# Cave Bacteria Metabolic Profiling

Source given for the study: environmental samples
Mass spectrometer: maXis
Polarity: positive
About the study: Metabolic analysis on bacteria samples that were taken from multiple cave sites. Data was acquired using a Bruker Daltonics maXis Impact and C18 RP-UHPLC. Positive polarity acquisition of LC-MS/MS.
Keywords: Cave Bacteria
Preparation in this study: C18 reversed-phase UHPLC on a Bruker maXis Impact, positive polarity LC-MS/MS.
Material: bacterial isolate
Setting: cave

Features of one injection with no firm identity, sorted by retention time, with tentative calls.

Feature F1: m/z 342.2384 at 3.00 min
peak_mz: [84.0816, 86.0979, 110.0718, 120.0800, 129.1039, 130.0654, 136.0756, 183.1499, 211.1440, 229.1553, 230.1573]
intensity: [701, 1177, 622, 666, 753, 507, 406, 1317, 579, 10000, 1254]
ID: [M+H]+ of C17H31N3O4; probably diprotin A, CCC(C)C(N)C(=O)N1CCCC1C(=O)NC(C(=O)O)C(C)CC or a near isomer. (p = 0.81).
Peaks: m/z 84.0816 C5H10N+ | m/z 86.0979 C5H12N+ | m/z 110.0718 C5H8N3+ | m/z 120.0800 C8H10N+ | m/z 129.1039 C6H13N2O+ | m/z 130.0654 C9H8N+ | m/z 136.0756 C8H10NO+ | m/z 183.1499 C10H19N2O+ | m/z 211.1440 C11H19N2O2+ | m/z 229.1553 C11H21N2O3+
Possible structures for C17H31N3O4 [M+H]+ (probability): diprotin A, CCC(C)C(N)C(=O)N1CCCC1C(=O)NC(C(=O)O)C(C)CC, p=0.20 | Leu-Pro-Ile, CCC(C)C(NC(=O)C1CCCN1C(=O)C(N)CC(C)C)C(=O)O, p=0.03 | none of these, p=0.77

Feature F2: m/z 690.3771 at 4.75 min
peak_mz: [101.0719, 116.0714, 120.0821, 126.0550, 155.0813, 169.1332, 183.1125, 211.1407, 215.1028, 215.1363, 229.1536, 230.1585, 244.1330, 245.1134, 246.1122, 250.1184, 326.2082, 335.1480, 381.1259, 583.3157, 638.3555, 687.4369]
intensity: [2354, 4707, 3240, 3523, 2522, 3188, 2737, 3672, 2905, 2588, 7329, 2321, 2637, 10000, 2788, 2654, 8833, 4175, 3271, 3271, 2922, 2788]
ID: Small ions: 116.0714 C5H10NO2+, 101.0719 C4H9N2O+.

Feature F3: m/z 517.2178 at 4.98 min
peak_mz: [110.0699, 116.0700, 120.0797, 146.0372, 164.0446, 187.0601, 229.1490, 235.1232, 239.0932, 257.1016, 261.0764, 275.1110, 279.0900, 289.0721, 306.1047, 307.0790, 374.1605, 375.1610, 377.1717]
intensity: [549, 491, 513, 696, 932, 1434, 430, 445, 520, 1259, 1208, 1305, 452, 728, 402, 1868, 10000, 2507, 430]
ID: Ranked ion formulas (unconfirmed): C26H33N2O9+ 0.09.

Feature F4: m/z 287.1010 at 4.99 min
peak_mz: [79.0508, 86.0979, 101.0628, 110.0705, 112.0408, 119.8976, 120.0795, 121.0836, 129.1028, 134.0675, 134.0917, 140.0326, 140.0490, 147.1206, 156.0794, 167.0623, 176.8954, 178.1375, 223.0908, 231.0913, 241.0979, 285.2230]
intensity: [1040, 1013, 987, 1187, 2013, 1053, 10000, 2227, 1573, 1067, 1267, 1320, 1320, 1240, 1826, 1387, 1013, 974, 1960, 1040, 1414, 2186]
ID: Ion C15H15N2O4+, likely [M+H]+ of C15H14N2O4; structure open. This scan alone may not settle the call. (p = 0.71).
Peaks: m/z 112.0408 C5H6NO2+ | m/z 120.0795 C8H10N+ | m/z 140.0326 C6H6NO3+ | m/z 140.0490 C10H6N+ | m/z 156.0794 C11H10N+ | m/z 167.0623 C11H7N2+ | m/z 241.0979 C14H13N2O2+ (CH2O2 lost)

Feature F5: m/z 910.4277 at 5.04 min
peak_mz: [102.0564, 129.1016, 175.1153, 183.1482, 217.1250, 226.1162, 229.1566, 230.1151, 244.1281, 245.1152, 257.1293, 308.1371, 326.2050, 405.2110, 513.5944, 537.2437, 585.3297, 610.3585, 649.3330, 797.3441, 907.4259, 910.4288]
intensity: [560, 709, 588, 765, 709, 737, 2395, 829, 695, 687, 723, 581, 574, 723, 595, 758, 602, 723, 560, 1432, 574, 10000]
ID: Small ions: 102.0564 C4H8NO2+.

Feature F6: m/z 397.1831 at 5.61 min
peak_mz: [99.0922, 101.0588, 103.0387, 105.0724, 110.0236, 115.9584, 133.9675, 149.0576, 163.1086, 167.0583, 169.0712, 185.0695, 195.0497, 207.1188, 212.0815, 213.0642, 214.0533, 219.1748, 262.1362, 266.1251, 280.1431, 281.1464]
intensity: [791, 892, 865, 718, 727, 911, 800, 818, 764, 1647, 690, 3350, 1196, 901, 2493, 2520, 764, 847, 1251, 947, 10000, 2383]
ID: Small ions: 103.0387 C4H7O3+, 99.0922 C5H11N2+.

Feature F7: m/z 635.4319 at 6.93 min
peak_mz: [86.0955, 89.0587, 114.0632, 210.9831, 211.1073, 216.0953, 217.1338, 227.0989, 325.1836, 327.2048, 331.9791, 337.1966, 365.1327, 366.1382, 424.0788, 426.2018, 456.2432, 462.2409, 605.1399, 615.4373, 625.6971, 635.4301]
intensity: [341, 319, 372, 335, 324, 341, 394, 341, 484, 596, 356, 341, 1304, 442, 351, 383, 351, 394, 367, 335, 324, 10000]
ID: Small ions: 89.0587 C4H9O2+, 86.0955 C5H12N+.
